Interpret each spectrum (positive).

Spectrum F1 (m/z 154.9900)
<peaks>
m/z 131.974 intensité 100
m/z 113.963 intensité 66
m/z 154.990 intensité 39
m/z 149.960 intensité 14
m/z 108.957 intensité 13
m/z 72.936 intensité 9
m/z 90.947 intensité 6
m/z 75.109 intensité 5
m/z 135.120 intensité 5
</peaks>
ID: Likely inorganic or metal-containing ion. Elutes at 9.5 min.

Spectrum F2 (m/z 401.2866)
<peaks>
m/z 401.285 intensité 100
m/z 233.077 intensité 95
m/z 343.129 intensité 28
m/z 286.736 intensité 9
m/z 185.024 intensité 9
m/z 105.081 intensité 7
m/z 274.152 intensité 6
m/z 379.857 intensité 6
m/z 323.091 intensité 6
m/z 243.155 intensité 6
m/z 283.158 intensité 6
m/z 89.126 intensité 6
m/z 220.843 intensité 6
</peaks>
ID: The ion is C20H42NaO6+. This ion alone may not settle the call. Elutes at 9.5 min.

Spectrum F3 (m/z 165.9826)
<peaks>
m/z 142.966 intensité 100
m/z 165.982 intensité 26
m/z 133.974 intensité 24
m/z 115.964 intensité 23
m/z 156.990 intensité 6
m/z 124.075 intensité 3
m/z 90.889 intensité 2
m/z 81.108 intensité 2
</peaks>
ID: Likely inorganic or metal-containing ion. Elutes at 9.7 min.

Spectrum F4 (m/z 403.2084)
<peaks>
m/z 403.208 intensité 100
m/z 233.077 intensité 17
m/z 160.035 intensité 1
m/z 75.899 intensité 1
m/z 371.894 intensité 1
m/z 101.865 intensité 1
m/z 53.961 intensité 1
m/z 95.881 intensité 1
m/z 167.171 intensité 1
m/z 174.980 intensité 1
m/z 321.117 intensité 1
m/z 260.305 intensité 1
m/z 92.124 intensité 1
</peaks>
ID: Best ion formula, uncertain: C21H32NaO6+. Elutes at 9.7 min.
Peak assignments: m/z 403.208 C21H32NaO6+ precursor | m/z 233.077 C11H14NaO4+

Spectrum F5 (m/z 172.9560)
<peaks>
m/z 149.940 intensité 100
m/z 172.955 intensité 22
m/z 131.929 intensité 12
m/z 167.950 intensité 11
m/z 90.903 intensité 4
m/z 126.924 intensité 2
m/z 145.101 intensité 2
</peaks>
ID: Likely inorganic or metal-containing ion. Elutes at 9.8 min.

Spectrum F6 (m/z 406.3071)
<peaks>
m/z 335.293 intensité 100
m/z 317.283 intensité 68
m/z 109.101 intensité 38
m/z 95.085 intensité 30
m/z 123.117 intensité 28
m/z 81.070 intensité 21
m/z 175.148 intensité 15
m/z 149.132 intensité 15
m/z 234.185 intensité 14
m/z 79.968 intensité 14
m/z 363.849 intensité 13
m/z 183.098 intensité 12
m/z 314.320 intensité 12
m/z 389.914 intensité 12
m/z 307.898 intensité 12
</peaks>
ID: Ranked ion formulas (unconfirmed): C21H45NO4P+ (score 0.61, explains 65%); C23H40N3O3+ (score 0.08, explains 71%). If C21H45NO4P+: assigned ions: 175.148 C13H19+, 149.132 C11H17+, 123.117 C9H15+, 109.101 C8H13+, 95.085 C7H11+, 81.070 C6H9+. Elutes at 9.8 min.

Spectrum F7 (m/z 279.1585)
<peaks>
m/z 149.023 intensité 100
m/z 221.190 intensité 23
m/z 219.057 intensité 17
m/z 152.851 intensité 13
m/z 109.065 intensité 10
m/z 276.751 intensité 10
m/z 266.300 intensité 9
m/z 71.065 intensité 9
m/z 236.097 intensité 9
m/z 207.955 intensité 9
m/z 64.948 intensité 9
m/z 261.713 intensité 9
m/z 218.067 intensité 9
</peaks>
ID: Likely formula C16H22O4 ([M+H]+, ion C16H23O4+). Class: Benzene and substituted derivatives. Elutes at 9.8 min.
Peak assignments: m/z 149.023 C8H5O3+ | m/z 109.065 C7H9O+
Ranked candidates for C16H22O4 [M+H]+: Octyl hydrogen phthalate, CCCCCCCCOC(=O)c1ccccc1C(=O)O 0.13 | Diisobutyl phthalate, CC(C)COC(=O)c1ccccc1C(=O)OCC(C)C 0.04 | Dibutyl phthalate, CCCCOC(=O)c1ccccc1C(=O)OCCCC 0.04 | none of these 0.79

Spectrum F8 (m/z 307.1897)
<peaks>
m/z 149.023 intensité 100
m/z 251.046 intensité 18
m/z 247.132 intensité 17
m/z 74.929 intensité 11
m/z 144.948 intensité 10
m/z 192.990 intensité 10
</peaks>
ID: Tentatively Dipentyl phthalate, CCCCCOC(=O)c1ccccc1C(=O)OCCCCC or a related isomer (C18H26O4, [M+H]+). Elutes at 9.8 min.
Peak assignments: m/z 247.132 C15H19O3+ loss of C3H8O | m/z 149.023 C8H5O3+
Ranked candidates for C18H26O4 [M+H]+: Dipentyl phthalate, CCCCCOC(=O)c1ccccc1C(=O)OCCCCC 0.52 | none of these 0.48

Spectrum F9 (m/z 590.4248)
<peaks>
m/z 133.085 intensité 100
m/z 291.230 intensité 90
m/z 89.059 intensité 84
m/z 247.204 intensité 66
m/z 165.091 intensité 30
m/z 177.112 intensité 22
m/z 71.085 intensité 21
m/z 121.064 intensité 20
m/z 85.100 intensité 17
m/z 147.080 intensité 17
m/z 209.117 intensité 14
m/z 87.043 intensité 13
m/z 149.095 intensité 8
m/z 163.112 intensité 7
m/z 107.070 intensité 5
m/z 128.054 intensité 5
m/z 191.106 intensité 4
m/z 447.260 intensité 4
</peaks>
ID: Tentatively CCCCCCCCCc1ccc(OCCOCCOCCOCCOCCOCCOCCOCCO)cc1 or a related isomer (C31H56O9, [M+NH4]+). Class: Phenol ethers. Elutes at 10.0 min.
Peak assignments: m/z 291.230 C19H31O2+ | m/z 247.204 C17H27O+ | m/z 209.117 C12H17O3+ | m/z 165.091 C10H13O2+ | m/z 163.112 C11H15O+ | m/z 149.095 C10H13O+ | m/z 147.080 C10H11O+ | m/z 121.064 C8H9O+ | m/z 107.070 C4H11O3+ | m/z 87.043 C4H7O2+ | m/z 85.100 C6H13+ | m/z 71.085 C5H11+
Ranked candidates for C31H56O9 [M+NH4]+: CCCCCCCCCc1ccc(OCCOCCOCCOCCOCCOCCOCCOCCO)cc1 0.30 | CCCCCCC(C)(C)c1ccc(OCCOCCOCCOCCOCCOCCOCCOCCO)cc1 0.20 | none of these 0.50

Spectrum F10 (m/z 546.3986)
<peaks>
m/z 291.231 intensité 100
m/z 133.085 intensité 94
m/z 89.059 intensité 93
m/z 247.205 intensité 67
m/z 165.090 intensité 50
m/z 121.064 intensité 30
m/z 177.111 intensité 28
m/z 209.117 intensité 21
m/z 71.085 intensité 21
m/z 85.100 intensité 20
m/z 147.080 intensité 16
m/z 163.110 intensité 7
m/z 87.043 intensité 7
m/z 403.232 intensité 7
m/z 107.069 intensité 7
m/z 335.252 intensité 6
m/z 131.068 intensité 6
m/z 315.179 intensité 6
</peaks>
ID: Tentatively CCCCCCCCCc1ccc(OCCOCCOCCOCCOCCOCCOCCO)cc1 or a related isomer (C29H52O8, [M+NH4]+). Class: Benzene and substituted derivatives. Elutes at 10.0 min.
Peak assignments: m/z 403.232 C20H35O8+ | m/z 315.179 C16H27O6+ | m/z 291.231 C19H31O2+ | m/z 247.205 C17H27O+ | m/z 209.117 C12H17O3+ | m/z 165.090 C10H13O2+ | m/z 147.080 C10H11O+ | m/z 121.064 C8H9O+ | m/z 107.069 C4H11O3+ | m/z 87.043 C4H7O2+ | m/z 85.100 C6H13+ | m/z 71.085 C5H11+
Ranked candidates for C29H52O8 [M+NH4]+: CCCCCCCCCc1ccc(OCCOCCOCCOCCOCCOCCOCCO)cc1 0.22 | CCCCCCC(C)(C)c1ccc(OCCOCCOCCOCCOCCOCCOCCO)cc1 0.18 | none of these 0.60

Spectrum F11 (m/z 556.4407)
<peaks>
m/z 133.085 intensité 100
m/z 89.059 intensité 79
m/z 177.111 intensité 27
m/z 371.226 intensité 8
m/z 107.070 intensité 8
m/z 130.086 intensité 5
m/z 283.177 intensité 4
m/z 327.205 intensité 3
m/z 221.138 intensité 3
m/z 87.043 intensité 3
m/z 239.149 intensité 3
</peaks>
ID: [M+NH4]+ of C28H58O9; probably Octaethylene glycol monododecyl ether, CCCCCCCCCCCCOCCOCCOCCOCCOCCOCCOCCOCCO or a near isomer. Elutes at 10.1 min.
Peak assignments: m/z 371.226 C16H35O9+ | m/z 177.111 C8H17O4+ | m/z 133.085 C6H13O3+ | m/z 107.070 C4H11O3+ | m/z 89.059 C4H9O2+
Ranked candidates for C28H58O9 [M+NH4]+: Octaethylene glycol monododecyl ether, CCCCCCCCCCCCOCCOCCOCCOCCOCCOCCOCCOCCO 0.70 | none of these 0.30

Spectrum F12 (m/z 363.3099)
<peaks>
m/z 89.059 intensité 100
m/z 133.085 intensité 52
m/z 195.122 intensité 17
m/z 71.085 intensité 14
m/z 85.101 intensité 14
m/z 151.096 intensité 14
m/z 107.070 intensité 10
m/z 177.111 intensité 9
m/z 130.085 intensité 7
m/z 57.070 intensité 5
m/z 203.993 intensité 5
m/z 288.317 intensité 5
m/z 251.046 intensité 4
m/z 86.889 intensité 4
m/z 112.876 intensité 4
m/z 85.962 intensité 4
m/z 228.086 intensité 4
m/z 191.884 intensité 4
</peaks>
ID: Tentatively 3,6,9,12-Tetraoxatetracosan-1-ol, CCCCCCCCCCCCOCCOCCOCCOCCO or a related isomer (C20H42O5, [M+H]+). Elutes at 10.3 min.
Peak assignments: m/z 195.122 C8H19O5+ | m/z 151.096 C6H15O4+ | m/z 107.070 C4H11O3+ | m/z 85.101 C6H13+ | m/z 71.085 C5H11+ | m/z 57.070 C4H9+
Ranked candidates for C20H42O5 [M+H]+: 3,6,9,12-Tetraoxatetracosan-1-ol, CCCCCCCCCCCCOCCOCCOCCOCCO 0.64 | none of these 0.36

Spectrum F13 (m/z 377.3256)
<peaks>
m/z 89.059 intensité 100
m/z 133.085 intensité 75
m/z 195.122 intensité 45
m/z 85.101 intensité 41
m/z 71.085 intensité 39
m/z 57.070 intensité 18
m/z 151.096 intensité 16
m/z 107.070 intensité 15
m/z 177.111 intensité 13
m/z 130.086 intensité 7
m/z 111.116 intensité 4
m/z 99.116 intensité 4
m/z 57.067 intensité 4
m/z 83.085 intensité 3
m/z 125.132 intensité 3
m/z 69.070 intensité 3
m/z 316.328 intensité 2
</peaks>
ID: Tentatively 2-[2-[2-(2-tridecoxyethoxy)ethoxy]ethoxy]ethanol, CCCCCCCCCCCCCOCCOCCOCCOCCO or a related isomer (C21H44O5, [M+H]+). Elutes at 10.3 min.
Peak assignments: m/z 195.122 C8H19O5+ | m/z 151.096 C6H15O4+ | m/z 111.116 C8H15+ | m/z 107.070 C4H11O3+ | m/z 85.101 C6H13+ | m/z 71.085 C5H11+ | m/z 57.070 C4H9+
Ranked candidates for C21H44O5 [M+H]+: 2-[2-[2-(2-tridecoxyethoxy)ethoxy]ethoxy]ethanol, CCCCCCCCCCCCCOCCOCCOCCOCCO 0.57 | none of these 0.43

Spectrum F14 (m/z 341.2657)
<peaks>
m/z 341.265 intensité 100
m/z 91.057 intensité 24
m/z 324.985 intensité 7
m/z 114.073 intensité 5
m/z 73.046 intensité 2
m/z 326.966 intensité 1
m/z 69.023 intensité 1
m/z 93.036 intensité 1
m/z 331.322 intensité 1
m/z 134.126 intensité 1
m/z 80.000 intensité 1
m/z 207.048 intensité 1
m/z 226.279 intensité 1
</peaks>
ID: The ion is C18H38NaO4+. This ion alone may not settle the call. Elutes at 10.3 min.

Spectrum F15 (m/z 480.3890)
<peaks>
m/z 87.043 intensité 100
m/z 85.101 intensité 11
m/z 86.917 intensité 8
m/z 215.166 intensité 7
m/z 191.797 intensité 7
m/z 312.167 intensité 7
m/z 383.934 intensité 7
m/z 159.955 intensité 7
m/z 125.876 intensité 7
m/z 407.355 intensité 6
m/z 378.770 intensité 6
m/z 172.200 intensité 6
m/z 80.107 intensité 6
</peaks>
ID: By mass alone: 87.043 C4H7O2+, 85.101 C6H13+. Ranked ion formulas (unconfirmed): C25H54NO7+ (score 0.18, explains 38%). Elutes at 10.6 min.

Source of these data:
Source given for the study: environmental samples
MS platform: Q Exactive
Study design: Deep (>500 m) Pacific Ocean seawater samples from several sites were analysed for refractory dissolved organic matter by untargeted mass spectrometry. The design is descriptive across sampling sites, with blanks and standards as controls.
Sample: material: deep seawater dissolved organic matter; setting: GOSHIP cruise, Pacific, deep water (>500 m)
Study: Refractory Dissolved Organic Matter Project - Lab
Keywords: dissolved organic matter
